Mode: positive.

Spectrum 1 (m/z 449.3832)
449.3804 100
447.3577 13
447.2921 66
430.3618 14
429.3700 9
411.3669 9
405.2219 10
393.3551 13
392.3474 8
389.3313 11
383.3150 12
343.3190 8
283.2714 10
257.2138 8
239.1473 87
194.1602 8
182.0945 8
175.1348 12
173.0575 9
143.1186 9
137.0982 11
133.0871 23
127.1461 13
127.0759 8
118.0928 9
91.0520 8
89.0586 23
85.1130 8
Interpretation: Tentative composition C25H53O6+. A better scan would help confirm this. Eluted at 478 s.

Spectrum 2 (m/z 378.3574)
378.3518 3
363.3502 1
363.3309 2
362.3341 24
361.3989 1
361.3307 100 C21H45O4+ (loss of NH3)
299.2901 3
179.1078 1
155.1791 1
152.0975 3
151.0964 66 C6H15O4+
141.1643 1
134.0896 1
133.0852 11
125.1327 1
107.0706 1
89.0584 11
85.1000 2
Interpretation: Tentatively 2-[2-(2-pentadecoxyethoxy)ethoxy]ethanol, CCCCCCCCCCCCCCCOCCOCCOCCO or a related isomer (C21H44O4, [M+NH4]+). Eluted at 478 s.
Candidates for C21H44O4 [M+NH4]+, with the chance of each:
  62% 2-[2-(2-pentadecoxyethoxy)ethoxy]ethanol, CCCCCCCCCCCCCCCOCCOCCOCCO
  38% something else

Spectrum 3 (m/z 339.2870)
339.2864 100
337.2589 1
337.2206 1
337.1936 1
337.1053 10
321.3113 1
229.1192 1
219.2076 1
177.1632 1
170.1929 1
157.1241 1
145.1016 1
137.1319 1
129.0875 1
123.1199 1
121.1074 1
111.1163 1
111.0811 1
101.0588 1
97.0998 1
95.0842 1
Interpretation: Ion formula C19H40NaO3+; adduct and structure open. This ion alone may not settle the call. Eluted at 478 s.

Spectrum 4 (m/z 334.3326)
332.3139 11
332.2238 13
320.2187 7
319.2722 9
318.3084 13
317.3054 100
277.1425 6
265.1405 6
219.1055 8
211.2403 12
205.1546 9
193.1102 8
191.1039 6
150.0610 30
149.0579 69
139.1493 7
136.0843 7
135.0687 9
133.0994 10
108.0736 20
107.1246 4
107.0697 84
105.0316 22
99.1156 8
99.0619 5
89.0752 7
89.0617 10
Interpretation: Ion formula C19H44NO3+; adduct and structure open. A better scan would help confirm this. Eluted at 481 s.

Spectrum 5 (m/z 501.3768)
501.3819 3 C28H53O7+ (precursor)
499.3566 7
484.3744 15
483.3692 46 C28H51O6+ (loss of H2O)
482.3817 3
482.3553 4
481.3570 13
469.3546 4
314.2791 18
313.2742 100 C19H37O3+
246.1429 9
245.1386 75 C12H21O5+
244.1252 3
243.1236 6 C12H19O5+
239.2351 4 C16H31O+
228.1304 6
227.1274 62 C12H19O4+
213.1114 6 C11H17O4+
190.1150 3
189.1122 22 C9H17O4+
171.1008 9 C9H15O3+
153.0903 3
143.0737 4
125.0948 10 C8H13O+
123.0798 3
107.0861 5 C8H11+
97.1013 7 C7H13+
95.0846 3
Interpretation: Tentative composition C28H53O7+. Eluted at 482 s.

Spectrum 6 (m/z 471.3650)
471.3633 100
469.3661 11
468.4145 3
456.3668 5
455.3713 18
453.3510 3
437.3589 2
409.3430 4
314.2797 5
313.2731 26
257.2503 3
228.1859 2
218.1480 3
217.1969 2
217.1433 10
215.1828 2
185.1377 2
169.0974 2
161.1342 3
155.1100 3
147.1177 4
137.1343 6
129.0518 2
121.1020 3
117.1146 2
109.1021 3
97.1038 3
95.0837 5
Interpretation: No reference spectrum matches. No confident formula. Fragments with one fitting formula: 147.1177 C11H15+, 121.1020 C9H13+, 109.1021 C8H13+. Eluted at 484 s.

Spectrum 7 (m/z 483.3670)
483.3673 100 C28H51O6+ (precursor)
481.3573 4
467.3711 1
465.3417 1
463.4011 1
283.1662 1
239.2356 2 C16H31O+
227.1267 4 C12H19O4+
215.1645 1 C12H23O3+
207.0979 1
190.1144 1
189.1108 7 C9H17O4+
171.1012 2 C9H15O3+
157.1199 1
153.0902 1 C9H13O2+
151.1521 1
143.1044 1
139.1495 1
137.1296 1
125.0953 5 C8H13O+
123.1177 1 C9H15+
114.1334 1
109.1030 1
108.0887 1
107.0851 1 C8H11+
98.1037 1
97.1009 4 C7H13+
95.0845 2 C7H11+
Interpretation: Tentative composition C28H51O6+. Possibly formed in the source. Eluted at 484 s.

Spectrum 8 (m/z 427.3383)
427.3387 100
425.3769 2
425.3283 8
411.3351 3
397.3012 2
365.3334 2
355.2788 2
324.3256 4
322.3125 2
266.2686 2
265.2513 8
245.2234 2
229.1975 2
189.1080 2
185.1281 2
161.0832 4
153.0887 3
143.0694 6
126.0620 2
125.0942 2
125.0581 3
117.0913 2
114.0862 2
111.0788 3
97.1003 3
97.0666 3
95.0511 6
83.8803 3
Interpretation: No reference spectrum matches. No confident formula. Fragments with one fitting formula: 97.1003 C7H13+. Eluted at 485 s.

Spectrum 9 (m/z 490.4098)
488.3322 7
487.3242 4
471.3603 2
457.3764 3
456.3779 31
456.3144 3
455.3739 100 C27H51O5+ (loss of H2O + NH3)
452.3550 2
437.3561 2
332.2872 5
331.2833 7 C19H39O4+
327.2885 2
314.2796 15
313.2727 52 C19H37O3+
257.2504 6
239.2371 14 C16H31O+
218.1486 3
217.1427 33 C11H21O4+
199.1260 3
196.0991 2
161.1357 2
144.1080 3
125.0959 11 C8H13O+
123.1144 3
109.1027 4
107.0855 3
97.1017 2
95.0853 5 C7H11+
Interpretation: Tentative composition C27H56NO6+. Eluted at 487 s.

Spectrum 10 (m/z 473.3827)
471.3635 24
457.3806 6
456.3763 33
455.4663 2
455.3725 100 C27H51O5+ (loss of H2O)
453.3528 2
441.3710 1
332.2886 1
331.2855 9 C19H39O4+
314.2746 8
313.2742 49 C19H37O3+
275.2547 1
257.2484 1
240.2400 4
239.2370 14 C16H31O+
218.1480 4
217.1432 34 C11H21O4+
215.1283 1
143.1052 3
126.1000 1
125.0974 5
123.1169 3
109.0984 3
107.0862 2
97.1284 1
97.1015 3
95.0851 2
81.0691 2
Interpretation: Tentative composition C27H53O6+. Eluted at 488 s.

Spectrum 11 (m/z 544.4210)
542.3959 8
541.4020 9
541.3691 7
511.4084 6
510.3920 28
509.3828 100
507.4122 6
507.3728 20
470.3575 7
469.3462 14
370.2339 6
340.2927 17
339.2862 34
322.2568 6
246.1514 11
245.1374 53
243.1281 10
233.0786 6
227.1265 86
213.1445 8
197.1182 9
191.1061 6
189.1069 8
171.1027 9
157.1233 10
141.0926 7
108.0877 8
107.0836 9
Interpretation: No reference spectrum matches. No confident formula. Precursor loses H2O + NH3 to 509.3828. Eluted at 491 s.

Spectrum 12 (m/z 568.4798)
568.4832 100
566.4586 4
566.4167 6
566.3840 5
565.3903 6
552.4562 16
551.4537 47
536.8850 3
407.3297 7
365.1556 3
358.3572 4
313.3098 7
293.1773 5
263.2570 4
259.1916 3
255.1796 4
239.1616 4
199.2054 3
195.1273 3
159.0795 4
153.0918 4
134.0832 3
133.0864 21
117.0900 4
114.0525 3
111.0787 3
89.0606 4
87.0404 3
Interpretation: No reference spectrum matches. No confident formula. Precursor loses NH3 to 551.4537. Fragments with one fitting formula: 153.0918 C9H13O2+, 89.0606 C4H9O2+. Eluted at 492 s.

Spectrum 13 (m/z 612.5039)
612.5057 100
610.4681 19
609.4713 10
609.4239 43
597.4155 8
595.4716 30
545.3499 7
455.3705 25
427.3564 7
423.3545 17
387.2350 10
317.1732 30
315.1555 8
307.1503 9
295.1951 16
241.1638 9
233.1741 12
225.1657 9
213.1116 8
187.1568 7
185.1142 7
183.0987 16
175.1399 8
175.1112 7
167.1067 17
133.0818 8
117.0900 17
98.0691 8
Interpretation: Tentative composition C32H70NO9+. A better scan would help confirm this. Eluted at 492 s.

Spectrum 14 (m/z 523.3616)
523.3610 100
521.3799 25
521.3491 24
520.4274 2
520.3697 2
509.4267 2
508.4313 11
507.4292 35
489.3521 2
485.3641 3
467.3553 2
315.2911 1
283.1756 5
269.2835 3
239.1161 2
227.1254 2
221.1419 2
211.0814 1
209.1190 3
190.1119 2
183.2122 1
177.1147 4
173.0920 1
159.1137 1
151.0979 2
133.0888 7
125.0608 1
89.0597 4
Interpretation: Tentative composition C28H52NaO7+. A better scan would help confirm this. Eluted at 492 s.

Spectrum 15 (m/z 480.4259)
478.3836 3
465.4006 6
464.4046 32
463.3979 100 C26H55O6+ (loss of NH3)
445.3717 4
340.2606 3
339.2490 3
314.3114 4
280.2515 3
239.1476 12 C10H23O6+
224.1339 5
223.1311 31
215.1729 3
194.1942 3
182.2034 3
177.1034 3
167.1098 3
157.1226 5 C9H17O2+
151.1113 3
135.0898 3
133.0836 10
125.1345 3
125.0942 5
123.0839 2
119.0833 3
115.0786 3
95.0478 3
89.0604 2
Interpretation: Ion C26H58NO6+, likely [M+NH4]+ of C26H54O6; structure open. Likely class: Organooxygen compounds. A better scan would help confirm this. Eluted at 494 s.
Candidates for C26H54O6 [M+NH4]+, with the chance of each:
  42% 2-[2-[2-[2-(2-hexadecoxyethoxy)ethoxy]ethoxy]ethoxy]ethanol, CCCCCCCCCCCCCCCCOCCOCCOCCOCCOCCO
  58% something else

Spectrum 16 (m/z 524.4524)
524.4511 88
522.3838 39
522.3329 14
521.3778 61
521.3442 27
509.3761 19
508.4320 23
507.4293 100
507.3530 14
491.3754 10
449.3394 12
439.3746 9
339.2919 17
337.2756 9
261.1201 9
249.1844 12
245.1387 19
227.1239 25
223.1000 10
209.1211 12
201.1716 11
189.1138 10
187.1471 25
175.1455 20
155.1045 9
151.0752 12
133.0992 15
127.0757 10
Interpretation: Ion formula C28H62NO7+; adduct and structure open. A better scan would help confirm this. Eluted at 495 s.

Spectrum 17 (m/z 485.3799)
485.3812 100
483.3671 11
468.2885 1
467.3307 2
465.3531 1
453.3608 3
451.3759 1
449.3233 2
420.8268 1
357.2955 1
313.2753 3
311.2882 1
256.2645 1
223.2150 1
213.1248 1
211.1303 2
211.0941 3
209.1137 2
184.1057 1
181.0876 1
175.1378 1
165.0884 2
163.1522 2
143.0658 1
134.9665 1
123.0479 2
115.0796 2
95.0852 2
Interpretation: Ion formula C26H54NaO6+; adduct and structure open. This ion alone may not settle the call. Eluted at 496 s.

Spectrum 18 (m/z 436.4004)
436.3955 2 C24H54NO5+ (precursor)
433.3252 2
422.3782 3
421.3796 6
420.3762 21
419.3740 100 C24H51O5+ (loss of NH3)
389.3375 2
378.3087 2
247.1688 2
236.1181 3
233.1504 3
229.1532 2
221.0822 2
218.2156 2
201.1638 3
195.1193 8
179.0715 2
177.1166 4
158.1079 2
153.1570 4
153.0912 3
152.1170 2
142.1651 2
133.0875 16
131.0829 2
90.0604 2
89.0597 3
85.1047 3
Interpretation: Ion C24H54NO5+, likely [M+NH4]+ of C24H50O5; structure open. A better scan would help confirm this. Eluted at 496 s.
Candidates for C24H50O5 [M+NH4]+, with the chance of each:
  45% 2-[2-[2-(2-hexadecoxyethoxy)ethoxy]ethoxy]ethanol, CCCCCCCCCCCCCCCCOCCOCCOCCOCCO
  55% something else

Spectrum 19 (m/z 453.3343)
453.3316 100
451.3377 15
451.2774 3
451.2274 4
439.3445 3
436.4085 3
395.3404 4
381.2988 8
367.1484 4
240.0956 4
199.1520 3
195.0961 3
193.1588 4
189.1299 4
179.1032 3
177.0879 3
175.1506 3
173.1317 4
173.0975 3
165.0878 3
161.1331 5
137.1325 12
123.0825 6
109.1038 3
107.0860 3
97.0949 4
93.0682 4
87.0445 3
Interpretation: Ion formula C30H45O3+; adduct and structure open. A better scan would help confirm this. Eluted at 496 s.

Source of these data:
Species named by the depositors: Homo sapiens
Acquired on: maXis
Preparation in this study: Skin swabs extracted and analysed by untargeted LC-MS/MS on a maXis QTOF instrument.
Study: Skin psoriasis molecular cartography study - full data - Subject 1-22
